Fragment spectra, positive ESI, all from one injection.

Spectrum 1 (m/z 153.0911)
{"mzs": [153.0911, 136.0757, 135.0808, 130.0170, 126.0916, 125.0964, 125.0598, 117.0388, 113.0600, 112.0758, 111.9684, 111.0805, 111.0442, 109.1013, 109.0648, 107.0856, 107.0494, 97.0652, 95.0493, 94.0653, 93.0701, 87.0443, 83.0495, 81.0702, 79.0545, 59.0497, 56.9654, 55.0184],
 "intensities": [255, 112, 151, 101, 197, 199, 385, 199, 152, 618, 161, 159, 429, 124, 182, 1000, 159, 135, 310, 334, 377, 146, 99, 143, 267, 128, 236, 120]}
C9H13O2+; most likely C9H12O2 as [M+H]+. No structure assigned. Confidence 0.86. Retention time: 1.2 min.
Peak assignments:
  55.0184 = C3H3O+ loss of C6H10O
  59.0497 = C3H7O+ loss of C6H6O
  79.0545 = C6H7+ loss of C3H6O2
  81.0702 = C6H9+ loss of C3H4O2
  83.0495 = C5H7O+ loss of C4H6O
  87.0443 = C4H7O2+ loss of C5H6
  93.0701 = C7H9+ loss of C2H4O2
  95.0493 = C6H7O+ loss of C3H6O
  97.0652 = C6H9O+ loss of C3H4O
  107.0494 = C7H7O+ loss of C2H6O
  107.0856 = C8H11+ loss of CH2O2
  109.0648 = C7H9O+ loss of C2H4O
  109.1013 = C8H13+ loss of CO2
  111.0442 = C6H7O2+ loss of C3H6
  111.0805 = C7H11O+ loss of C2H2O
  113.0600 = C6H9O2+ loss of C3H4
  125.0598 = C7H9O2+ loss of C2H4
  125.0964 = C8H13O+ loss of CO
  135.0808 = C9H11O+ loss of H2O
  153.0911 = C9H13O2+ precursor

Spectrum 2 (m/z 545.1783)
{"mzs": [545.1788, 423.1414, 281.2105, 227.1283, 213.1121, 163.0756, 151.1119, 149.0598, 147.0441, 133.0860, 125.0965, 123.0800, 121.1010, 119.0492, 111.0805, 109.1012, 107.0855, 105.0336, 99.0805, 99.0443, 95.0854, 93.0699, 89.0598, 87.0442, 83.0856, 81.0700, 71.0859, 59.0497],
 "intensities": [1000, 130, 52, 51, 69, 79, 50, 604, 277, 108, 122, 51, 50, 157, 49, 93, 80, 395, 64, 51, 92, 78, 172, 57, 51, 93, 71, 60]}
By mass alone: 121.1010 C9H13+, 109.1012 C8H13+, 107.0855 C8H11+, 95.0854 C7H11+, 93.0699 C7H9+, 89.0598 C4H9O2+, 87.0442 C4H7O2+, 83.0856 C6H11+, 81.0700 C6H9+, 71.0859 C5H11+, 59.0497 C3H7O+. Commonly read as 89.0598 (polyethylene glycol unit), though other structures fit. Ranked ion formulas (unconfirmed): C31H29O9+ (100% of fragment height). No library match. Retention time: 4.0 min.

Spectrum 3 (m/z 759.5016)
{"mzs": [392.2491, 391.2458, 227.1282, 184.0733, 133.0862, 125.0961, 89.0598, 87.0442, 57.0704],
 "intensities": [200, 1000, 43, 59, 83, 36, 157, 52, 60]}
By mass alone: 89.0598 C4H9O2+, 87.0442 C4H7O2+, 57.0704 C4H9+. Commonly read as 89.0598 (polyethylene glycol unit), though other structures fit. Ranked ion formulas (unconfirmed): C44H71O10+ (97% of fragment height). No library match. Retention time: 4.1 min.

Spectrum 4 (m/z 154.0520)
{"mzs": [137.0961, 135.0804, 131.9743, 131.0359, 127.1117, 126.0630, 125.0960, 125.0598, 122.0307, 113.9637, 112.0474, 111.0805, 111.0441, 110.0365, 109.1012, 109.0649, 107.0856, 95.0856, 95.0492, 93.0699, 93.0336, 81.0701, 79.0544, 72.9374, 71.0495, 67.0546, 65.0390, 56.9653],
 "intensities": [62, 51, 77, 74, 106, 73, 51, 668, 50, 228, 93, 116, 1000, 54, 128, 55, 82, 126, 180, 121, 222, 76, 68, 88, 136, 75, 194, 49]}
By mass alone: 79.0544 C6H7+, 67.0546 C5H7+, 65.0390 C5H5+. No confident formula. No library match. Retention time: 1.9 min.

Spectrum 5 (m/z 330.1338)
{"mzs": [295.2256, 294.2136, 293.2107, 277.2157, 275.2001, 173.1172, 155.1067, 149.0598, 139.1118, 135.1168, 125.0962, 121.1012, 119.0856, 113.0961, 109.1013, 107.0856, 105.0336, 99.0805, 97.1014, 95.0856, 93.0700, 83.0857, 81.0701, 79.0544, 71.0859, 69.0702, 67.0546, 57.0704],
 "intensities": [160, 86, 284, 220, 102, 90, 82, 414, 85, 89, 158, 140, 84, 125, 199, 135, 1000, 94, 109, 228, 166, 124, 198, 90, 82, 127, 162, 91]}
C18H20NO5+; most likely C18H16O5 as [M+NH4]+. No structure assigned. Confidence 0.78. Retention time: 3.5 min.
Peak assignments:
  57.0704 = C4H9+
  67.0546 = C5H7+
  69.0702 = C5H9+
  71.0859 = C5H11+
  79.0544 = C6H7+
  81.0701 = C6H9+
  83.0857 = C6H11+
  93.0700 = C7H9+
  95.0856 = C7H11+
  97.1014 = C7H13+
  99.0805 = C6H11O+
  105.0336 = C7H5O+
  107.0856 = C8H11+
  109.1013 = C8H13+
  113.0961 = C7H13O+
  119.0856 = C9H11+
  121.1012 = C9H13+
  125.0962 = C8H13O+
  135.1168 = C10H15+
  139.1118 = C9H15O+
  149.0598 = C9H9O2+
  155.1067 = C9H15O2+

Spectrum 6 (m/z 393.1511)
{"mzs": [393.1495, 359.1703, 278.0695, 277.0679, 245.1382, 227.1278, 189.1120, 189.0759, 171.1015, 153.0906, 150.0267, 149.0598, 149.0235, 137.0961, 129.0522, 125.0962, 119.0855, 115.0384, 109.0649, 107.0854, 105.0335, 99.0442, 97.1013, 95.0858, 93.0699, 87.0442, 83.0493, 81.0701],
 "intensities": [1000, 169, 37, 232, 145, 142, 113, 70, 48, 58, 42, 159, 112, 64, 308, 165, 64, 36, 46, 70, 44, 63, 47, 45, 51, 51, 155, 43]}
C18H26NaO8+; most likely C18H26O8 as [M+Na]+. No structure assigned. This scan alone may not settle the call. Confidence 0.89. Retention time: 2.6 min.
Possible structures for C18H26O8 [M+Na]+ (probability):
  CCOCCOCCOC(=O)c1ccccc1C(=O)OCCOCCO (in silico) 0.14
  not listed 0.86
Peak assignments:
  81.0701 = C6H9+
  83.0493 = C5H7O+
  87.0442 = C4H7O2+
  93.0699 = C7H9+
  95.0858 = C7H11+
  97.1013 = C7H13+
  99.0442 = C5H7O2+
  105.0335 = C7H5O+
  107.0854 = C8H11+
  109.0649 = C7H9O+
  115.0384 = C5H7O3+
  119.0855 = C9H11+
  125.0962 = C8H13O+
  129.0522 = C4H10NaO3+
  137.0961 = C9H13O+
  149.0235 = C8H5O3+
  149.0598 = C9H9O2+
  153.0906 = C9H13O2+
  171.1015 = C9H15O3+
  189.0759 = C8H13O5+
  189.1120 = C9H17O4+
  227.1278 = C12H19O4+
  245.1382 = C12H21O5+
  277.0679 = C12H14NaO6+
  393.1495 = C18H26NaO8+ precursor

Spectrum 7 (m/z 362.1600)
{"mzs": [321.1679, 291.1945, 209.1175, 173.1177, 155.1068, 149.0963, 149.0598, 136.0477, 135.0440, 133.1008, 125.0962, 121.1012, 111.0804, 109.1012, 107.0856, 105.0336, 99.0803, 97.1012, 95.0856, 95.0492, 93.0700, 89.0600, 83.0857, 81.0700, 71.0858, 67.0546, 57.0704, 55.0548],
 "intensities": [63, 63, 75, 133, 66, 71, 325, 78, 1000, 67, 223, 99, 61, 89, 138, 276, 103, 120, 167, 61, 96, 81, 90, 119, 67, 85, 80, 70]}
C19H24NO6+; most likely C19H20O6 as [M+NH4]+. No structure assigned. Confidence 0.78. Retention time: 3.4 min.
Peak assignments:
  55.0548 = C4H7+
  57.0704 = C4H9+
  67.0546 = C5H7+
  71.0858 = C5H11+
  81.0700 = C6H9+
  83.0857 = C6H11+
  89.0600 = C4H9O2+
  93.0700 = C7H9+
  95.0492 = C6H7O+
  95.0856 = C7H11+
  97.1012 = C7H13+
  99.0803 = C6H11O+
  105.0336 = C7H5O+
  107.0856 = C8H11+
  109.1012 = C8H13+
  111.0804 = C7H11O+
  121.1012 = C9H13+
  125.0962 = C8H13O+
  133.1008 = C10H13+
  135.0440 = C8H7O2+
  149.0598 = C9H9O2+
  149.0963 = C10H13O+
  155.1068 = C9H15O2+
  173.1177 = C9H17O3+
  209.1175 = C12H17O3+

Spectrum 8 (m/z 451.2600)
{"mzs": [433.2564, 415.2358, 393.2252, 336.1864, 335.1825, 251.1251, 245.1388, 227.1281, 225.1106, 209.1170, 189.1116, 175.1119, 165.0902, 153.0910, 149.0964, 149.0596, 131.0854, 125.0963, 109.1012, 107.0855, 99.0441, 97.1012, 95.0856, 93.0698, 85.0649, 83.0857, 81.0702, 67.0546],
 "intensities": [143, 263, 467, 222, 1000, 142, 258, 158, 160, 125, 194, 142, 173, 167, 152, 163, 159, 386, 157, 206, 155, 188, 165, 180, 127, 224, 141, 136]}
By mass alone: 131.0854 C10H11+, 109.1012 C8H13+, 107.0855 C8H11+, 97.1012 C7H13+, 95.0856 C7H11+, 93.0698 C7H9+, 83.0857 C6H11+, 81.0702 C6H9+, 67.0546 C5H7+. No confident formula. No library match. Retention time: 2.9 min.

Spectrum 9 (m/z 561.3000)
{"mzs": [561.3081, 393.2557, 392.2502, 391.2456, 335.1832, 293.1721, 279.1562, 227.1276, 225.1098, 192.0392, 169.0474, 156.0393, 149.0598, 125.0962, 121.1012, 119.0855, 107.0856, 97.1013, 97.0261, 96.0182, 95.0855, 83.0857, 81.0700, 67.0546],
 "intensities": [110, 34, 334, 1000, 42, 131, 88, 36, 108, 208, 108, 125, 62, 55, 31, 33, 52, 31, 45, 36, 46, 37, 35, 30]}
By mass alone: 107.0856 C8H11+. Ranked ion formulas (unconfirmed): C29H46NaO9+ (100% of fragment height). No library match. Retention time: 3.8 min.

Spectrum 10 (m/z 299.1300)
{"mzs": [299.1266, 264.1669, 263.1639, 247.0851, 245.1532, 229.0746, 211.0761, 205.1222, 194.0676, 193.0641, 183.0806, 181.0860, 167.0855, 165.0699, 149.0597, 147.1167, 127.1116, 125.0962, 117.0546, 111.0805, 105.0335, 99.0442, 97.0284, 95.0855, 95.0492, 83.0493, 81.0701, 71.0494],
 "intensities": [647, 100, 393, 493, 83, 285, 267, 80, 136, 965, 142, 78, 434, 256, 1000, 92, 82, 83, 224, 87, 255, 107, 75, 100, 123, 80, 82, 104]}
Best ion formula, uncertain: C18H19O4+. Confidence 0.72. Retention time: 2.8 min.
Peak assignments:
  71.0494 = C4H7O+
  81.0701 = C6H9+
  83.0493 = C5H7O+
  95.0492 = C6H7O+
  95.0855 = C7H11+
  97.0284 = C5H5O2+
  99.0442 = C5H7O2+
  105.0335 = C7H5O+
  111.0805 = C7H11O+
  117.0546 = C5H9O3+
  125.0962 = C8H13O+
  147.1167 = C11H15+
  149.0597 = C9H9O2+
  165.0699 = C13H9+
  167.0855 = C13H11+
  181.0860 = C10H13O3+
  183.0806 = C13H11O+
  193.0641 = C14H9O+
  211.0761 = C14H11O2+ loss of C4H8O2
  299.1266 = C18H19O4+ precursor

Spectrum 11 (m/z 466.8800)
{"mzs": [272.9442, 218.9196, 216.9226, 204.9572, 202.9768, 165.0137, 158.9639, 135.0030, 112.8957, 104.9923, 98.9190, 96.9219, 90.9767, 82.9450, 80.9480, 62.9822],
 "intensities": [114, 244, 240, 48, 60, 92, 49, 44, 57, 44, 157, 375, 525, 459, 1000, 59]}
Reads as inorganic or metal-containing ion. Confidence 0.80. Retention time: 0.3 min.

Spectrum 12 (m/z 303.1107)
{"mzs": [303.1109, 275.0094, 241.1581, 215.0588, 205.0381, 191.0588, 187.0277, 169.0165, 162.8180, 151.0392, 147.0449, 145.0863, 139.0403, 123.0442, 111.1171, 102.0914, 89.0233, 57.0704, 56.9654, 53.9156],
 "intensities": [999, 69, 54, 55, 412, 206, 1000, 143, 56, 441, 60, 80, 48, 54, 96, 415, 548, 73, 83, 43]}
By mass alone: 111.1171 C8H15+, 89.0233 C3H5O3+, 57.0704 C4H9+. No confident formula. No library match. Retention time: 0.8 min.

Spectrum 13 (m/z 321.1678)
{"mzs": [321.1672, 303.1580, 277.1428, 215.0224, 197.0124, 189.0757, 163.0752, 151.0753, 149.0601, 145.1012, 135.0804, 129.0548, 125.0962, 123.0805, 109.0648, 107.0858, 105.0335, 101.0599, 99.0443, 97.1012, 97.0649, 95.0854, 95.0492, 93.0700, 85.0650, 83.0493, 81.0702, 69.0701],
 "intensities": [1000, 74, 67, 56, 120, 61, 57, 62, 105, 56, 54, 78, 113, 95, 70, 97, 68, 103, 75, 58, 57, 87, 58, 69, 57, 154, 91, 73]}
Best ion formula, uncertain: C18H25O5+. May be an in-source fragment. Confidence 0.63. Retention time: 3.1 min.
Peak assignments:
  69.0701 = C5H9+
  81.0702 = C6H9+
  83.0493 = C5H7O+
  85.0650 = C5H9O+
  93.0700 = C7H9+
  95.0492 = C6H7O+
  95.0854 = C7H11+
  97.0649 = C6H9O+
  97.1012 = C7H13+
  99.0443 = C5H7O2+
  101.0599 = C5H9O2+
  105.0335 = C7H5O+
  107.0858 = C8H11+
  109.0648 = C7H9O+
  123.0805 = C8H11O+
  125.0962 = C8H13O+
  129.0548 = C6H9O3+
  135.0804 = C9H11O+
  145.1012 = C11H13+
  149.0601 = C9H9O2+
  151.0753 = C9H11O2+
  163.0752 = C10H11O2+
  189.0757 = C8H13O5+
  277.1428 = C16H21O4+ loss of C2H4O
  303.1580 = C18H23O4+ loss of H2O
  321.1672 = C18H25O5+ precursor

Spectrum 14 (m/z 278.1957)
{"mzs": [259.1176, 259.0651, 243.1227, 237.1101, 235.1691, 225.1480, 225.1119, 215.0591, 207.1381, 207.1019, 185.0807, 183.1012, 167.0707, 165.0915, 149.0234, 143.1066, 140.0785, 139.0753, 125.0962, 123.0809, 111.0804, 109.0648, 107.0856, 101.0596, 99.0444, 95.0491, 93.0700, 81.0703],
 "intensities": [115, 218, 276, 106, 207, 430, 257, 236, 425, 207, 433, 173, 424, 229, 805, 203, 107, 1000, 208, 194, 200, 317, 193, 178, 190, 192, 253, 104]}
Best ion formula, uncertain: C13H28NO5+. This ion alone may not settle the call. Confidence 0.88. Retention time: 1.7 min.
Peak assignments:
  81.0703 = C6H9+
  93.0700 = C7H9+
  95.0491 = C6H7O+
  99.0444 = C5H7O2+
  101.0596 = C5H9O2+
  107.0856 = C8H11+
  109.0648 = C7H9O+
  111.0804 = C7H11O+
  123.0809 = C8H11O+
  125.0962 = C8H13O+
  139.0753 = C8H11O2+
  143.1066 = C8H15O2+
  165.0915 = C10H13O2+
  183.1012 = C10H15O3+ loss of C3H13NO2
  207.1381 = C13H19O2+ loss of H9NO3
  225.1480 = C13H21O3+ loss of 2 H2O + NH3

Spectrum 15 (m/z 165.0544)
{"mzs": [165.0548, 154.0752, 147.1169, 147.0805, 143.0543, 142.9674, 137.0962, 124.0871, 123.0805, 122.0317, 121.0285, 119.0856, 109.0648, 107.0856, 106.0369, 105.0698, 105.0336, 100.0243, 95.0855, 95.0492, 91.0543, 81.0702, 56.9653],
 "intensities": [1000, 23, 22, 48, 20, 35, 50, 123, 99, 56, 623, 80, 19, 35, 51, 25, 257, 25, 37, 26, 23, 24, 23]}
Best ion formula, uncertain: C9H9O3+. Confidence 0.67. Retention time: 2.1 min.
Peak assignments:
  95.0492 = C6H7O+ loss of C3H2O2
  105.0336 = C7H5O+ loss of C2H4O2
  121.0285 = C7H5O2+ loss of C2H4O
  165.0548 = C9H9O3+ precursor

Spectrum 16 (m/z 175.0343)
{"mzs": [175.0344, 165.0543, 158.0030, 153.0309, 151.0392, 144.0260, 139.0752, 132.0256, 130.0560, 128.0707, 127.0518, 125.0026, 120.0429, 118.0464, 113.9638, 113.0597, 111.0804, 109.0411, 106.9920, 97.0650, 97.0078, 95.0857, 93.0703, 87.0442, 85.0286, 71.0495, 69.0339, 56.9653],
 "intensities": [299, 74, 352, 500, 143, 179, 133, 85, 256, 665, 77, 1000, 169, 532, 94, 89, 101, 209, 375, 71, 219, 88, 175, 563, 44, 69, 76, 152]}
No confident formula. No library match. Retention time: 1.0 min.

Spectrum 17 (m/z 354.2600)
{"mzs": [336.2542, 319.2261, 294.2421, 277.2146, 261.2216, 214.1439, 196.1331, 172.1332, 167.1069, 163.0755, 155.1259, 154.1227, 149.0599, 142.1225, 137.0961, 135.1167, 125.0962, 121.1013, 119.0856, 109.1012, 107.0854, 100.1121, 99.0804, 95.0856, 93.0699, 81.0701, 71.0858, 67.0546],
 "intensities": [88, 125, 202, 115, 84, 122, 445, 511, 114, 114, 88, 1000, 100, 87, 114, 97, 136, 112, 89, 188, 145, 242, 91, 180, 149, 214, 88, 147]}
By mass alone: 135.1167 C10H15+, 121.1013 C9H13+, 119.0856 C9H11+, 109.1012 C8H13+, 107.0854 C8H11+, 100.1121 C6H14N+, 95.0856 C7H11+, 93.0699 C7H9+, 81.0701 C6H9+, 71.0858 C5H11+, 67.0546 C5H7+. No confident formula. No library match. Retention time: 3.7 min.

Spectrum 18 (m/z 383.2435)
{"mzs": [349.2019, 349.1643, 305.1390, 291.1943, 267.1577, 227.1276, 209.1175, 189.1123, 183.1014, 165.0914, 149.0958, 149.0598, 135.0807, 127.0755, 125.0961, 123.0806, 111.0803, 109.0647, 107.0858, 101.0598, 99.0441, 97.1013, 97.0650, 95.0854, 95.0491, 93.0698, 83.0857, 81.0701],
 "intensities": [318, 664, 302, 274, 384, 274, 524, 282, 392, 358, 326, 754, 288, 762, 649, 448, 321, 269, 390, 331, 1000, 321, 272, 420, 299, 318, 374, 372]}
C21H35O6+; most likely C21H34O6 as [M+H]+. No structure assigned. Confidence 0.73. Retention time: 2.9 min.
Possible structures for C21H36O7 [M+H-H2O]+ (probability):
  Bonactin, CCC(O)CC1CCC(C(C)C(=O)OC(C)CC2CCC(C(C)C(=O)O)O2)O1 0.19
  not listed 0.81
Peak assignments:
  81.0701 = C6H9+
  83.0857 = C6H11+
  93.0698 = C7H9+
  95.0491 = C6H7O+
  95.0854 = C7H11+
  97.0650 = C6H9O+
  97.1013 = C7H13+
  99.0441 = C5H7O2+
  101.0598 = C5H9O2+
  107.0858 = C8H11+
  109.0647 = C7H9O+
  111.0803 = C7H11O+
  123.0806 = C8H11O+
  125.0961 = C8H13O+
  127.0755 = C7H11O2+
  135.0807 = C9H11O+
  149.0598 = C9H9O2+
  149.0958 = C10H13O+
  165.0914 = C10H13O2+
  183.1014 = C10H15O3+
  189.1123 = C9H17O4+
  209.1175 = C12H17O3+
  227.1276 = C12H19O4+
  267.1577 = C15H23O4+
  291.1943 = C18H27O3+ loss of C3H8O3
  349.2019 = C20H29O5+ loss of CH6O

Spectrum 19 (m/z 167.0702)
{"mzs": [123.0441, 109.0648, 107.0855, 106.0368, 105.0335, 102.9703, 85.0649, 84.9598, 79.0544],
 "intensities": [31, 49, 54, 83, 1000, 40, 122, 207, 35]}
[M+H]+ of C9H10O3; a weak lead is 2-Hydroxyethyl benzoate, O=C(OCCO)c1ccccc1 or something close to it. Confidence 0.50. Retention time: 2.3 min.
Possible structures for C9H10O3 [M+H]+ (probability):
  2-Hydroxyethyl benzoate, O=C(OCCO)c1ccccc1 0.18
  not listed 0.82
Peak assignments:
  85.0649 = C5H9O+ loss of C4H2O2
  105.0335 = C7H5O+ loss of C2H6O2
  109.0648 = C7H9O+ loss of C2H2O2

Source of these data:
Organism or sample type: Homo sapiens
MS platform: Q Exactive
Extract: ethanol-water (9:1)
Method: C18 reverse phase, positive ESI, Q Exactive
Material: oral cavity swab
Time: day 1
Tags: SEED, untargeted metabolomics, fecal
